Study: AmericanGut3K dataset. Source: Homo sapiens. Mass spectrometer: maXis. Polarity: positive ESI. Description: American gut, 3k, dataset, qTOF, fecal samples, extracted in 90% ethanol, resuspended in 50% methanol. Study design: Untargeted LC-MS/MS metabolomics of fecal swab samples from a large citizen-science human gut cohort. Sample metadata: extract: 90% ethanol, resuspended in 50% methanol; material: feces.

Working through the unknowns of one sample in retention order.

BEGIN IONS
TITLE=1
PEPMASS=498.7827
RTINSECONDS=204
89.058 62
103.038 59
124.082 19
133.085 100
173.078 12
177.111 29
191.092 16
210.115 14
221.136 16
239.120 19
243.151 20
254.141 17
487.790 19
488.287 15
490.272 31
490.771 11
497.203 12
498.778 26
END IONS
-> Low-mass fragments fit 103.038 C4H7O3+.

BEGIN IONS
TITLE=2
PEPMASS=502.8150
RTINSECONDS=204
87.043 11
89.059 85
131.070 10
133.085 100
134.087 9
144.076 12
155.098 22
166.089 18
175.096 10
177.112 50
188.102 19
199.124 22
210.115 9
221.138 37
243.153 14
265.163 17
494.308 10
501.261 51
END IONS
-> Low-mass fragments fit 144.076 C5H10N3O2+, 89.059 C4H9O2+. Commonly read as 89.059 (polyethylene glycol unit), though other structures fit.

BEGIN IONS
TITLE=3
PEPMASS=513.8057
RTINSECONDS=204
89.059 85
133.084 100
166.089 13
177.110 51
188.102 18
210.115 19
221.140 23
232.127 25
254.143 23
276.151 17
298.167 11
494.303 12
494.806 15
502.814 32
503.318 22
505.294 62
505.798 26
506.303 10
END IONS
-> Low-mass fragments fit 89.059 C4H9O2+. Commonly read as 89.059 (polyethylene glycol unit), though other structures fit.
